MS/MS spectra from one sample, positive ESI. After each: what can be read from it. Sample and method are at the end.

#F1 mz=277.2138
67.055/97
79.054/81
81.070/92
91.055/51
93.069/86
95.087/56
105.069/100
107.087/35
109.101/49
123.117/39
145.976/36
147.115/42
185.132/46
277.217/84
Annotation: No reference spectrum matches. Formula: undetermined. Small ions: 123.117 C9H15+, 109.101 C8H13+, 95.087 C7H11+, 93.069 C7H9+, 81.070 C6H9+, 67.055 C5H7+.

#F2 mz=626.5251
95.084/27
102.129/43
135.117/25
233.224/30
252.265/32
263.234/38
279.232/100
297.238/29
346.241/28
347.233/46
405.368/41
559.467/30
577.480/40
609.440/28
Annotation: Tentative composition C33H72NO9+. The call may need more than this one scan.

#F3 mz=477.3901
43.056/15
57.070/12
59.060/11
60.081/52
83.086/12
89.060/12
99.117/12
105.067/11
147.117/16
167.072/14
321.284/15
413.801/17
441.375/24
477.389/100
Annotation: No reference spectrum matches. Formula: undetermined. Small ions: 147.117 C11H15+, 99.117 C7H15+, 89.060 C4H9O2+, 83.086 C6H11+, 60.081 C3H10N+, 59.060 C2H7N2+, 57.070 C4H9+. Commonly read as 89.060 (polyethylene glycol unit), though other structures fit.

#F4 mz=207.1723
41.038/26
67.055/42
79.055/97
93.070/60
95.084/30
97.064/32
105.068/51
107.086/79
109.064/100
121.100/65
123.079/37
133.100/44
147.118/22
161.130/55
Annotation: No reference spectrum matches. Tentative formulas, best first: C12H24NaO+ 0.12. Mass differences fit C2H6O to 161.130. Small ions: 147.118 C11H15+, 93.070 C7H9+, 41.038 C3H5+.

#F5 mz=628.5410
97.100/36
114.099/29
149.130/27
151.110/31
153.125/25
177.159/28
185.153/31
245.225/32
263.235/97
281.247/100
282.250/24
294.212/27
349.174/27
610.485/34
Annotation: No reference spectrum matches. Formula: undetermined. Small ions: 97.100 C7H13+.

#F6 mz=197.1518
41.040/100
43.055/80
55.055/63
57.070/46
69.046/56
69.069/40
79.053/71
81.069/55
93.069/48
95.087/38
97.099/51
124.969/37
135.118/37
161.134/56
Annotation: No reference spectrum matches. Formula: undetermined. Small ions: 81.069 C6H9+, 69.069 C5H9+, 57.070 C4H9+, 43.055 C3H7+.

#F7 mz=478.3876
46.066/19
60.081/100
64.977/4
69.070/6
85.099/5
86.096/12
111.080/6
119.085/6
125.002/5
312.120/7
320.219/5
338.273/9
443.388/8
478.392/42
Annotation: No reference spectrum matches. Tentative formulas, best first: C29H52NO4+ 0.50. Small ions: 119.085 C9H11+, 86.096 C5H12N+, 69.070 C5H9+, 60.081 C3H10N+, 46.066 C2H8N+.

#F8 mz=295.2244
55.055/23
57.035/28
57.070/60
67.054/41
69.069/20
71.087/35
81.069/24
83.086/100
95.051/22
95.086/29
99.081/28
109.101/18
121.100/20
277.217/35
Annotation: Ion formula C18H31O3+; adduct and structure open. This scan alone may not settle the call. (p = 0.97).
Peak assignments: 55.055 C4H7+; 57.070 C4H9+; 67.054 C5H7+; 69.069 C5H9+; 81.069 C6H9+; 83.086 C6H11+; 95.086 C7H11+; 99.081 C6H11O+; 109.101 C8H13+; 277.217 C18H29O2+ (H2O lost)

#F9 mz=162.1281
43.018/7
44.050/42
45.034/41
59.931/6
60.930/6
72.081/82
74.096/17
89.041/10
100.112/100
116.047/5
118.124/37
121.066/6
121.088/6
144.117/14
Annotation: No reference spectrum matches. Tentative formulas, best first: C11H16N+ 0.84. If right, neutral C11H15N, [M+H]+. If C11H16N+: main product ions: 74.096 C4H12N+, 72.081 C4H10N+, 44.050 C2H6N+.

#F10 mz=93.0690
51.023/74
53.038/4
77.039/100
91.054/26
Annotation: Tentative composition C7H9+. (p = 0.90).
Peak assignments: 51.023 C4H3+ (C3H6 lost); 77.039 C6H5+ (CH4 lost)

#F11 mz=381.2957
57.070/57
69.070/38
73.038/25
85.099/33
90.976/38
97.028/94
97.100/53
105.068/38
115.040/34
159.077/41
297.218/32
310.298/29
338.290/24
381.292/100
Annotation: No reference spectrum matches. Formula: undetermined. Mass differences fit HNCO to 338.290. Small ions: 115.040 C5H7O3+, 97.100 C7H13+, 69.070 C5H9+, 57.070 C4H9+.

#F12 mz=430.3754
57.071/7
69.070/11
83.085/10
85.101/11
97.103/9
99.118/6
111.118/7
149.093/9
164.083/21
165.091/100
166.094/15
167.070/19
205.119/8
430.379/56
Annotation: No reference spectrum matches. Formula: undetermined. Small ions: 111.118 C8H15+, 99.118 C7H15+, 85.101 C6H13+, 83.085 C6H11+, 69.070 C5H9+, 57.071 C4H9+.

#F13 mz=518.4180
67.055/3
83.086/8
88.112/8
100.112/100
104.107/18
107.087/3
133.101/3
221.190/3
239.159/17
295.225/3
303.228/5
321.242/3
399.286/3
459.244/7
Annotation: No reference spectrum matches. Formula: undetermined. Small ions: 104.107 C5H14NO+, 100.112 C6H14N+, 88.112 C5H14N+, 83.086 C6H11+. Commonly read as 104.107 (choline), though other structures fit.

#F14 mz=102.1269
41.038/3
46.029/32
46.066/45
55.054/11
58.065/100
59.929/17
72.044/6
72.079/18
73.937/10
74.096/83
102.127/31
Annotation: Likely Triethylamine, CCN(CC)CC (C6H15N, [M+H]+). Class: Organonitrogen compounds. (p = 0.78).
Structure candidates for C6H15N [M+H]+, most likely first: 78% Triethylamine, CCN(CC)CC; 22% other
Peak assignments: 46.066 C2H8N+ (C4H8 lost); 55.054 C4H7+ (C2H9N lost); 58.065 C3H8N+ (C3H8 lost); 74.096 C4H12N+ (C2H4 lost); 102.127 C6H16N+ (precursor)

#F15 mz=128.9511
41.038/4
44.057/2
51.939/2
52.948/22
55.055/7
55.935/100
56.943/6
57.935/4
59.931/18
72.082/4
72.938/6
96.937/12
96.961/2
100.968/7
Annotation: Likely inorganic or metal-containing ion. (p = 0.80).

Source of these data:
Organism: Homo sapiens
Instrument: 6545 Q-TOF LC/MS
Study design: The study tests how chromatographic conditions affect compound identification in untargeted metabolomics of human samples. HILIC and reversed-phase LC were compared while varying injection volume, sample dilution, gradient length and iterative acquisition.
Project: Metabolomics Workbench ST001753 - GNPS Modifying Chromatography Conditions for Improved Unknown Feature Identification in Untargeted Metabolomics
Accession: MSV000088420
